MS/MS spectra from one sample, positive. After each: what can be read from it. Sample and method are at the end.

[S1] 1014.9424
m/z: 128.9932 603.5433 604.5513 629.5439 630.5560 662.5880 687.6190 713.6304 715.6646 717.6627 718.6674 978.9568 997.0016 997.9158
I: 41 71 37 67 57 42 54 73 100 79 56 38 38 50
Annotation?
Composition C65H124NO6+; not identified further. tR 722 s.

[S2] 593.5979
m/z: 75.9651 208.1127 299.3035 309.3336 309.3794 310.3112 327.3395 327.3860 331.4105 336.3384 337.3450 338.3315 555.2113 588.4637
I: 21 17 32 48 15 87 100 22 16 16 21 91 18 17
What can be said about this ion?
Likely formula C38H76N2O2 ([M+H]+, ion C38H77N2O2+). tR 723 s.

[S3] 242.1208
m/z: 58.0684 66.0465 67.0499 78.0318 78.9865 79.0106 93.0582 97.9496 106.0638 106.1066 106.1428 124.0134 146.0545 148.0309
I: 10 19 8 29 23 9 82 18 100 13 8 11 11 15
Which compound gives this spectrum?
Best ion formula, uncertain: C12H20NO2S+. tR 726 s.

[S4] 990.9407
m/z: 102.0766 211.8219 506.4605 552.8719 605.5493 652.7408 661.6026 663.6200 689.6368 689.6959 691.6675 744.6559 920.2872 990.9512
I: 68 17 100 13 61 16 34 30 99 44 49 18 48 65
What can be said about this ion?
Best ion formula, uncertain: C63H124NO6+. tR 728 s.

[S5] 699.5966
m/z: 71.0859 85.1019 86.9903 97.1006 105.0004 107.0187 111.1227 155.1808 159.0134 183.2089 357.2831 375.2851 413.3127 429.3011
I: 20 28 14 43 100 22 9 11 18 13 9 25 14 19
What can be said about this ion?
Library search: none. No confident formula. tR 731 s.

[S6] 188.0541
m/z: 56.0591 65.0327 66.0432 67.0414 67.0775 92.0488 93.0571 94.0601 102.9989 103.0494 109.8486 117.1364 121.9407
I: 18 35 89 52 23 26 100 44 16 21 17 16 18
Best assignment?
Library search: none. No confident formula. tR 737 s.

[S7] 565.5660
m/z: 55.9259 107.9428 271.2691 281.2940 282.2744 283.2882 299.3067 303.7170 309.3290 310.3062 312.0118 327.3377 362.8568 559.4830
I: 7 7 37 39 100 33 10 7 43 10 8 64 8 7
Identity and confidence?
Best ion formula, uncertain: C36H73N2O2+. This spectrum alone may not be enough to confirm it. tR 737 s.

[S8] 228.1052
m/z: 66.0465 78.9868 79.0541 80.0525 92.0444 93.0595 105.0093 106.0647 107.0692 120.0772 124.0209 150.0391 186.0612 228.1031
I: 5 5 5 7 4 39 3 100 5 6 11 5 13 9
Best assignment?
Best ion formula, uncertain: C11H18NO2S+. This spectrum alone may not be enough to confirm it. tR 740 s.
Peak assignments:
- 79.0541 = C6H7+
- 106.0647 = C7H8N+
- 124.0209 = C6H6NS+
- 228.1031 = C11H18NO2S+ (precursor)

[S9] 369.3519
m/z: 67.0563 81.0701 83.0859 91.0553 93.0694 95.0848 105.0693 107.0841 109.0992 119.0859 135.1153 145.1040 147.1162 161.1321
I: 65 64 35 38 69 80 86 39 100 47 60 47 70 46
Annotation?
Composition C27H45+; not identified further. tR 740 s.
Chance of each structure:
- Cholesterol, CC(C)CCCC(C)C1CCC2C3CC=C4CC(O)CCC4(C)C3CCC12C as [M+H-H2O]+ (5%)
- CC(C)CCCC(C)C1CCC2C3CCC4CC(O)CC(O)C4(C)C3CCC12C as [M+H-2H2O]+ (4%)
- 5-beta-cholestan-3-beta,6-beta-diol, CC(C)CCCC(C)C1CCC2C3CC(O)C4CC(O)CCC4(C)C3CCC12C as [M+H-2H2O]+ (4%)
- something else (87%)
Peak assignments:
- 81.0701 = C6H9+
- 83.0859 = C6H11+
- 93.0694 = C7H9+
- 95.0848 = C7H11+
- 105.0693 = C8H9+
- 107.0841 = C8H11+
- 135.1153 = C10H15+
- 147.1162 = C11H15+
- 161.1321 = C12H17+

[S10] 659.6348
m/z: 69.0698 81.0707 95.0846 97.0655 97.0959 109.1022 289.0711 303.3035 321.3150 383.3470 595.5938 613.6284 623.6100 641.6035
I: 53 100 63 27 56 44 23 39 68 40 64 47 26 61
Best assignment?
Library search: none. No confident formula. Neutral losses: 2 H2O to 623.6100. tR 742 s.

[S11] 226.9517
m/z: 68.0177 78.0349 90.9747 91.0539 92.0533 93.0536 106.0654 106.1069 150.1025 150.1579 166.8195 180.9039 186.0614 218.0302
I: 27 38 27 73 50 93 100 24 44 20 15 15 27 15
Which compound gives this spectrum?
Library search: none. No confident formula. tR 757 s.

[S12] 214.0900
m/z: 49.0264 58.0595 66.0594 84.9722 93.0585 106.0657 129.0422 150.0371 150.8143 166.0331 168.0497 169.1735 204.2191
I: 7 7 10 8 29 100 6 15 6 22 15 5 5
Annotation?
Best ion formula, uncertain: C10H16NO2S+. This spectrum alone may not be enough to confirm it. tR 759 s.

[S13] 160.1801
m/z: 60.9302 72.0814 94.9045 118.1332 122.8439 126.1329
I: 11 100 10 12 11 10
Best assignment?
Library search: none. No confident formula. Neutral losses: C3H6 to 118.1332. tR 760 s.

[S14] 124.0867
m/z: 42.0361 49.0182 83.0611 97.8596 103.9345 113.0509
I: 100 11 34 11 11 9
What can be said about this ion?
Best ion formula, uncertain: C6H10N3+. Much of the strong signal is not assigned to this ion. tR 762 s.

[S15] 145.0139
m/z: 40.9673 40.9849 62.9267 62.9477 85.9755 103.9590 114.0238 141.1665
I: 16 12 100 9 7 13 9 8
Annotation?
Reads as inorganic or metal-containing ion. tR 763 s.

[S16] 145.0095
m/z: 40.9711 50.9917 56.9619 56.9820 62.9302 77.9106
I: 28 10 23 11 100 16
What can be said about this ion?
Reads as inorganic or metal-containing ion. tR 765 s.

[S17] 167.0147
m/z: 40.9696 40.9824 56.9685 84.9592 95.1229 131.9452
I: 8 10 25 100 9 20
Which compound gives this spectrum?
Reads as inorganic or metal-containing ion. tR 773 s.

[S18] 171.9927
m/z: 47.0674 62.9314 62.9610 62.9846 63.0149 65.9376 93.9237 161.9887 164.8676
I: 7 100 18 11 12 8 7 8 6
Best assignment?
Reads as inorganic or metal-containing ion. tR 784 s.

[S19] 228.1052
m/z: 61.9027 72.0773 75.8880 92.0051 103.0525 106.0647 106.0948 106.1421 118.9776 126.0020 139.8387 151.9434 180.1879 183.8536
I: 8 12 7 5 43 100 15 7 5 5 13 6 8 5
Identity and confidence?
Best ion formula, uncertain: C11H18NO2S+. tR 796 s.
Peak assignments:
- 106.0647 = C7H8N+

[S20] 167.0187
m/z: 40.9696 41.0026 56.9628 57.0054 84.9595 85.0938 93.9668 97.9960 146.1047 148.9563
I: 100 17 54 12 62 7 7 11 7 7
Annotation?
Reads as inorganic or metal-containing ion. tR 801 s.

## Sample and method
Study design: Weanling rodents were fed a zinc-deficient, zinc-sufficient control, or zinc-replenished diet, and esophageal epithelium metabolites were profiled. The study asks how zinc status changes esophagus metabolites. This run is a pooled quality control injection.
Run type: pooled QC
Method: Q-TOF LC-MS/MS positive mode
Project: Metabolomics Workbench ST000330 - GNPS - Effects of Zinc on GI tract metabolites (Part 1: Esophagus)
Accession: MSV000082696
